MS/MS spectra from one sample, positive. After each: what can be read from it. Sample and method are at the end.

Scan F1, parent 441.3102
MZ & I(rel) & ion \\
81.0698 & 141 & C6H9+ \\
93.0701 & 37 & C7H9+ \\
95.0854 & 308 & C7H11+ \\
99.0439 & 57 &  \\
107.0852 & 62 & C8H11+ \\
109.1010 & 71 & C8H13+ \\
110.0596 & 55 &  \\
114.1024 & 41 &  \\
121.1006 & 60 &  \\
123.1165 & 65 &  \\
137.1323 & 381 &  \\
138.1358 & 42 &  \\
149.1327 & 42 & C11H17+ \\
155.0816 & 62 &  \\
159.1165 & 44 & C12H15+ \\
168.0870 & 36 &  \\
204.1022 & 36 &  \\
244.1333 & 104 &  \\
299.2484 & 132 &  \\
380.2585 & 48 &  \\
411.3019 & 36 &  \\
412.2851 & 56 &  \\
424.3214 & 180 &  \\
425.3258 & 59 &  \\
438.3029 & 34 &  \\
439.2456 & 98 &  \\
439.2961 & 104 &  \\
441.3112 & 1000 & C30H42NaO+ (precursor) \\
Ion formula probably C30H42NaO+. Another ion of the same compound would help confirm this. RT 565 s.

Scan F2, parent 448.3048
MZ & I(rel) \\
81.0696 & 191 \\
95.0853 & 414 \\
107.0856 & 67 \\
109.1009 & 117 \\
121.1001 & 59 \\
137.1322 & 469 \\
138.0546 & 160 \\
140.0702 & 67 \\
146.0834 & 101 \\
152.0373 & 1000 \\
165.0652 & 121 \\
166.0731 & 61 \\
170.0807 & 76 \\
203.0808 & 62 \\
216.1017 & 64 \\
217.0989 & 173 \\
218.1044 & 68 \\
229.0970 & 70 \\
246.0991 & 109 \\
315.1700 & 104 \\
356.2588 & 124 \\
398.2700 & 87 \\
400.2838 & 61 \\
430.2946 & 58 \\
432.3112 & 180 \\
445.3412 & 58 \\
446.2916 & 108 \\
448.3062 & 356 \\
Ion formula probably C26H42NO5+. RT 528 s.

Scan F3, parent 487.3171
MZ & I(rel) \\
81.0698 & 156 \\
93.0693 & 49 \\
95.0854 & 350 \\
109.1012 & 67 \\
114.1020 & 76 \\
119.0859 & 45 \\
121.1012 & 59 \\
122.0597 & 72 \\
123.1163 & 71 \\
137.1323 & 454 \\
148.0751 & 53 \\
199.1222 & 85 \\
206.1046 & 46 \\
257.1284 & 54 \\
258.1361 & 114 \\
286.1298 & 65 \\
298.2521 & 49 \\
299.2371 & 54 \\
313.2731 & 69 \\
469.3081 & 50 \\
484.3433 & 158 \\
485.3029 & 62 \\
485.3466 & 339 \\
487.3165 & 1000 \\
Neutral losses: H2O to 469.3081. Small ions: 119.0859 C9H11+, 109.1012 C8H13+, 95.0854 C7H11+, 81.0698 C6H9+. No confident formula. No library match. RT 586 s.

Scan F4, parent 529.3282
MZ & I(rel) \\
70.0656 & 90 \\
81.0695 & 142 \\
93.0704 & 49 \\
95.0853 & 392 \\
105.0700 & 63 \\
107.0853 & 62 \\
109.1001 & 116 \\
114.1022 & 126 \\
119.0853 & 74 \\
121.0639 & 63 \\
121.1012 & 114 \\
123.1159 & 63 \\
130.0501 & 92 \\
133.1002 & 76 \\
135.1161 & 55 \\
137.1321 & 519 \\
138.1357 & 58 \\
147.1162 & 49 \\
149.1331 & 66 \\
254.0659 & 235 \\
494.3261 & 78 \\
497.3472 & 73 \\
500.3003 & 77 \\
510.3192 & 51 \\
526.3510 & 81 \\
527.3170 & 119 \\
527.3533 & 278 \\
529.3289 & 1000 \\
Small ions: 149.1331 C11H17+, 130.0501 C5H8NO3+, 119.0853 C9H11+, 107.0853 C8H11+, 105.0700 C8H9+, 95.0853 C7H11+, 93.0704 C7H9+, 81.0695 C6H9+, 70.0656 C4H8N+. No confident formula. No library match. RT 528 s.

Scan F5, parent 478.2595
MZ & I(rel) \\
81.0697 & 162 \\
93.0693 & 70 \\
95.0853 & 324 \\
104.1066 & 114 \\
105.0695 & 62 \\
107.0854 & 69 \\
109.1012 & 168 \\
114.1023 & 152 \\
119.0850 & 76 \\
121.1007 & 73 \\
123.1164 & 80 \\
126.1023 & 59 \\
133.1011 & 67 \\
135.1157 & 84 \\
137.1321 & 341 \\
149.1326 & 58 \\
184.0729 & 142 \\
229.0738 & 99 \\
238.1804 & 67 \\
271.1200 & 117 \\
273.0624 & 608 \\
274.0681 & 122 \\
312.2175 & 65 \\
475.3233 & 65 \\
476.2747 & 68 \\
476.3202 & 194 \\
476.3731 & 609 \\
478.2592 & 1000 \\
Small ions: 149.1326 C11H17+, 133.1011 C10H13+, 109.1012 C8H13+, 107.0854 C8H11+, 105.0695 C8H9+, 104.1066 C5H14NO+, 95.0853 C7H11+, 81.0697 C6H9+. No confident formula. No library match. RT 548 s.

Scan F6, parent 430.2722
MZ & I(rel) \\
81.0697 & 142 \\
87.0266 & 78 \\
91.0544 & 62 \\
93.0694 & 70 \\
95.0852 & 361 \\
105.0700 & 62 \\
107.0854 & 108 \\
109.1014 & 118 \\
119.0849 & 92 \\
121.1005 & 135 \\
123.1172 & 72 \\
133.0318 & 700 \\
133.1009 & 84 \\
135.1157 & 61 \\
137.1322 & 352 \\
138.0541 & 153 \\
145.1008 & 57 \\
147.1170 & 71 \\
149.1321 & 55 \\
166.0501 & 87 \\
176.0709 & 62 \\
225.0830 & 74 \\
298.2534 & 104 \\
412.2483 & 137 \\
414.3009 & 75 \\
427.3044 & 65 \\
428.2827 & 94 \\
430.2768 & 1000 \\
Small ions: 149.1321 C11H17+, 147.1170 C11H15+, 145.1008 C11H13+, 133.1009 C10H13+, 109.1014 C8H13+, 107.0854 C8H11+, 105.0700 C8H9+, 95.0852 C7H11+, 93.0694 C7H9+, 91.0544 C7H7+, 81.0697 C6H9+. No confident formula. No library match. RT 567 s.

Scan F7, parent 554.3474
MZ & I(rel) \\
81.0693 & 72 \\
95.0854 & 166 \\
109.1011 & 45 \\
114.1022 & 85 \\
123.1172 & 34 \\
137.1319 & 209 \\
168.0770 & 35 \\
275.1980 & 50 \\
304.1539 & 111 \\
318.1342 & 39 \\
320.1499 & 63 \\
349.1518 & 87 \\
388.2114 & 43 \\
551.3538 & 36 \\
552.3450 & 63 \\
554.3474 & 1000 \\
Small ions: 109.1011 C8H13+, 95.0854 C7H11+. No confident formula. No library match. RT 566 s.

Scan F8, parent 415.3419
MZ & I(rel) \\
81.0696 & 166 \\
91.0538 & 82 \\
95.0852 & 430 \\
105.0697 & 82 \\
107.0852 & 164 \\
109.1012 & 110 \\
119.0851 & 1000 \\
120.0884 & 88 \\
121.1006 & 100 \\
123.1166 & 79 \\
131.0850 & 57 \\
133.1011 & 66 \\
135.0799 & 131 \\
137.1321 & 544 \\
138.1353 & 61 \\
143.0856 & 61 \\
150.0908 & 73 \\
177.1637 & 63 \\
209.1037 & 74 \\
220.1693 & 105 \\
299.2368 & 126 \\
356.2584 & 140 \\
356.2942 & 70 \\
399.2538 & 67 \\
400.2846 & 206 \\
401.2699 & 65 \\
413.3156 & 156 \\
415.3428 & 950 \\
Tentative formulas, best first: C24H47O5+, score 0.60; C25H43N4O+, score 0.14. If right, neutral C24H46O5, [M+H]+. If C24H47O5+: fragment formulas: 299.2368 C21H31O+, 177.1637 C13H21+, 143.0856 C11H11+, 135.0799 C9H11O+, 133.1011 C10H13+, 131.0850 C10H11+, 119.0851 C9H11+, 109.1012 C8H13+, 107.0852 C8H11+, 105.0697 C8H9+, 95.0852 C7H11+, 91.0538 C7H7+, 81.0696 C6H9+. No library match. RT 546 s.

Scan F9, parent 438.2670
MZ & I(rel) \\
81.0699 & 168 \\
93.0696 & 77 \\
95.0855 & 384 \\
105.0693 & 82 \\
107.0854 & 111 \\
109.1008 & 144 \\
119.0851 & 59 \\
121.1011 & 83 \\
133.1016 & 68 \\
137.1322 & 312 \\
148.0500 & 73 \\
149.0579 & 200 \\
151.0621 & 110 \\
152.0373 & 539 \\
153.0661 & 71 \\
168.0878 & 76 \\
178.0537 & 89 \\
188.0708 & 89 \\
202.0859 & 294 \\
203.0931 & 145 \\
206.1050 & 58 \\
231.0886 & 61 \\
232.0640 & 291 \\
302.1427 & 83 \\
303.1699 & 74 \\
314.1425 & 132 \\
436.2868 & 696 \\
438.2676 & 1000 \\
Small ions: 133.1016 C10H13+, 109.1008 C8H13+, 107.0854 C8H11+, 95.0855 C7H11+, 93.0696 C7H9+, 81.0699 C6H9+. No confident formula. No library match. RT 545 s.

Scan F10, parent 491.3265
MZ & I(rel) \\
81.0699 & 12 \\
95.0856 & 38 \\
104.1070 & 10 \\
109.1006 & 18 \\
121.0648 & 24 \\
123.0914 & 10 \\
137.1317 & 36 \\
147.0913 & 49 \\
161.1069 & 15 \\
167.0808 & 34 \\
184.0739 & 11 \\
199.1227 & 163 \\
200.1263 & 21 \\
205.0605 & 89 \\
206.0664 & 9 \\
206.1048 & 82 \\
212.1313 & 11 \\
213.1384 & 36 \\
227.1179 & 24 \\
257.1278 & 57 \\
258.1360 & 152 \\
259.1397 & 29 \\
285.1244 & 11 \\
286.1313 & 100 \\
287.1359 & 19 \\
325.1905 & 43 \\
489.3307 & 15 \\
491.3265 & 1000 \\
Small ions: 147.0913 C9H11N2+, 123.0914 C7H11N2+, 104.1070 C5H14NO+, 95.0856 C7H11+, 81.0699 C6H9+. No confident formula. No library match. RT 578 s.

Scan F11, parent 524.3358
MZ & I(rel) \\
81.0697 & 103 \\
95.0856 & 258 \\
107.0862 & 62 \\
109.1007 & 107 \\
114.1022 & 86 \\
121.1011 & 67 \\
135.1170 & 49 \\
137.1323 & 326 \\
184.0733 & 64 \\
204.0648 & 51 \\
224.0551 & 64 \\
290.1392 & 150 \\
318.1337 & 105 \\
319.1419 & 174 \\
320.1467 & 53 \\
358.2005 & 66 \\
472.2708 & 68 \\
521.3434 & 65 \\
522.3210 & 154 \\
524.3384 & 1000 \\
Small ions: 135.1170 C10H15+, 107.0862 C8H11+, 95.0856 C7H11+, 81.0697 C6H9+. Tentative formulas, best first: C32H46NO5+, score 0.32. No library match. RT 563 s.

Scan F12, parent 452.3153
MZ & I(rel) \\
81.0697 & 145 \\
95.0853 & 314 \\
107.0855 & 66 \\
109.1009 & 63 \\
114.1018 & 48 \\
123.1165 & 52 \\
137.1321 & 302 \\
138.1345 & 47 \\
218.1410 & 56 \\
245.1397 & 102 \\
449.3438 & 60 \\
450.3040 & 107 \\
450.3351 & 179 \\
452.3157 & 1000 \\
Small ions: 114.1018 C5H12N3+, 109.1009 C8H13+, 107.0855 C8H11+, 95.0853 C7H11+, 81.0697 C6H9+. No confident formula. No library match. RT 574 s.

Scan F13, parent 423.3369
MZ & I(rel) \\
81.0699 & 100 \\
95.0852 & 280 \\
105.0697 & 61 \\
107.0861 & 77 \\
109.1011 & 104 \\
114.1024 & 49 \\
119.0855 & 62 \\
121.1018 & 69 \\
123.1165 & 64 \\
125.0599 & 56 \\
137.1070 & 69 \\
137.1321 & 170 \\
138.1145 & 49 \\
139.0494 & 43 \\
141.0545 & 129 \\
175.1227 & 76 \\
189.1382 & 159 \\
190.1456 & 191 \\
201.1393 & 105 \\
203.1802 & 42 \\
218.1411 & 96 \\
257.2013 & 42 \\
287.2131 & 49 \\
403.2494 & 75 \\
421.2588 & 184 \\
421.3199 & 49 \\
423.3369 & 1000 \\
Small ions: 137.1070 C8H13N2+, 119.0855 C9H11+, 109.1011 C8H13+, 107.0861 C8H11+, 105.0697 C8H9+, 95.0852 C7H11+, 81.0699 C6H9+. No confident formula. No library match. RT 588 s.

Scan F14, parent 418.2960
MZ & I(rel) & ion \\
81.0698 & 44 & C6H9+ \\
95.0855 & 112 & C7H11+ \\
137.1322 & 145 &  \\
211.0988 & 854 &  \\
212.1025 & 146 &  \\
299.2369 & 74 & C21H31O+ loss of C4H9NO3 \\
400.2841 & 127 & C25H38NO3+ loss of H2O \\
416.2946 & 1000 &  \\
418.3020 & 94 &  \\
Ion formula probably C25H40NO4+. RT 589 s.

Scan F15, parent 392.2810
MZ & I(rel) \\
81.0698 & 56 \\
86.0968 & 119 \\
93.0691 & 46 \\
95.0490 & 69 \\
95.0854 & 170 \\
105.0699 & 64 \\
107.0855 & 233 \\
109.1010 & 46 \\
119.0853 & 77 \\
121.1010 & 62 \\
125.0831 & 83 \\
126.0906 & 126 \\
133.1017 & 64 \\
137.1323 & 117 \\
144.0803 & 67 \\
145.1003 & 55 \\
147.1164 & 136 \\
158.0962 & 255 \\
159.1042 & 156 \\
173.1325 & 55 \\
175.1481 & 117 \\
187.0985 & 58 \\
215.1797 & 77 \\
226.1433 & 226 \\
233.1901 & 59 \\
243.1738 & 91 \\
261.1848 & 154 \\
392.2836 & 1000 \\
Tentative formulas, best first: C23H38NO4+, score 0.61. If C23H38NO4+: fragment formulas: 261.1848 C17H25O2+, 243.1738 C17H23O+, 233.1901 C16H25O+, 226.1433 C12H20NO3+, 215.1797 C16H23+, 175.1481 C13H19+, 173.1325 C13H17+, 158.0962 C11H12N+, 147.1164 C11H15+, 145.1003 C11H13+, 144.0803 C10H10N+, 133.1017 C10H13+, 126.0906 C7H12NO+, 119.0853 C9H11+, 109.1010 C8H13+, 107.0855 C8H11+, 105.0699 C8H9+, 95.0854 C7H11+, 95.0490 C6H7O+, 93.0691 C7H9+, 86.0968 C5H12N+, 81.0698 C6H9+. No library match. RT 549 s.

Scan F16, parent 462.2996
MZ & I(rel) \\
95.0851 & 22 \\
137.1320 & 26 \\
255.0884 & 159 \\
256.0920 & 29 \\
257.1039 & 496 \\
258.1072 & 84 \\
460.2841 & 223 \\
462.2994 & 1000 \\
Tentative formulas, best first: C23H45NO6P+, score 0.13. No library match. RT 532 s.

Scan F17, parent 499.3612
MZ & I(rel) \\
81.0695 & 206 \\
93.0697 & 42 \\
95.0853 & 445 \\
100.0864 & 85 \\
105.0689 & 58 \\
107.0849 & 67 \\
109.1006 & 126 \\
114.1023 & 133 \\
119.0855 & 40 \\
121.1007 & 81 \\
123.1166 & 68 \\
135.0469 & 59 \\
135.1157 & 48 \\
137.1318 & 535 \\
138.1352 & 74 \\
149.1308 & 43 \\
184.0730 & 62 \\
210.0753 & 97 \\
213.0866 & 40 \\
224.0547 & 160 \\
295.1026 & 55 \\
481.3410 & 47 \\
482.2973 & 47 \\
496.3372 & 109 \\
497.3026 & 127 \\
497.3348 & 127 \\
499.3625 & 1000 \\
Small ions: 119.0855 C9H11+, 95.0853 C7H11+, 93.0697 C7H9+, 81.0695 C6H9+. No confident formula. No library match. RT 531 s.

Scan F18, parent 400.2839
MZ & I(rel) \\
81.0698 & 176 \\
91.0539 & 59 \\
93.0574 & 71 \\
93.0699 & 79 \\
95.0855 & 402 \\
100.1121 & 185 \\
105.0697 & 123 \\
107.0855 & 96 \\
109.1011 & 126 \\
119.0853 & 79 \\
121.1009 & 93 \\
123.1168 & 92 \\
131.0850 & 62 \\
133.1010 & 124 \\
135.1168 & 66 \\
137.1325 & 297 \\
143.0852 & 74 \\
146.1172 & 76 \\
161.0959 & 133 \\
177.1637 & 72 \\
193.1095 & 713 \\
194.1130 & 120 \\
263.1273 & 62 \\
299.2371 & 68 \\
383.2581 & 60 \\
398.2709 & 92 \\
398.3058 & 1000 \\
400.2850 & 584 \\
Small ions: 143.0852 C11H11+, 135.1168 C10H15+, 133.1010 C10H13+, 119.0853 C9H11+, 109.1011 C8H13+, 107.0855 C8H11+, 105.0697 C8H9+, 100.1121 C6H14N+, 95.0855 C7H11+, 93.0699 C7H9+, 91.0539 C7H7+, 81.0698 C6H9+. No confident formula. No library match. RT 563 s.

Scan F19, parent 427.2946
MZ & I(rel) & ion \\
80.0492 & 16 & C5H6N+ \\
81.0698 & 66 & C6H9+ \\
95.0604 & 23 & C5H7N2+ \\
95.0853 & 162 & C7H11+ \\
96.0891 & 12 &  \\
99.0439 & 57 & C5H7O2+ \\
105.0696 & 13 & C8H9+ \\
107.0851 & 15 & C8H11+ \\
109.1008 & 31 & C8H13+ \\
118.0653 & 12 & C8H8N+ \\
121.1008 & 15 &  \\
123.1166 & 13 &  \\
137.1322 & 144 &  \\
138.1354 & 14 &  \\
141.0659 & 58 & C6H9N2O2+ \\
148.0748 & 13 & C9H10NO+ \\
160.0758 & 22 & C10H10NO+ \\
166.0728 & 21 &  \\
177.0781 & 18 &  \\
188.1430 & 12 & C13H18N+ \\
205.0735 & 13 &  \\
291.1710 & 18 & C16H23N2O3+ loss of C10H16 \\
329.2358 & 38 &  \\
331.2321 & 13 &  \\
356.2598 & 18 & C23H34NO2+ loss of C3H5NO \\
414.3002 & 16 &  \\
425.2800 & 72 &  \\
427.2956 & 1000 & C26H39N2O3+ (precursor) \\
Ion formula probably C26H39N2O3+. RT 543 s.

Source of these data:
Organism or sample type: Dictyonella (sponge)
Preparation in this study: Freeze-dried sponge tissue extracted in dichloromethane-methanol 1:1, resuspended in methanol; C18 reversed-phase UPLC, Bruker ImpactII Qq-TOF, positive ESI, data-dependent MS/MS.
Setting: Solomon Islands
Extract: dichloromethane-methanol (1:1)
Material: frozen sponge tissue
Method: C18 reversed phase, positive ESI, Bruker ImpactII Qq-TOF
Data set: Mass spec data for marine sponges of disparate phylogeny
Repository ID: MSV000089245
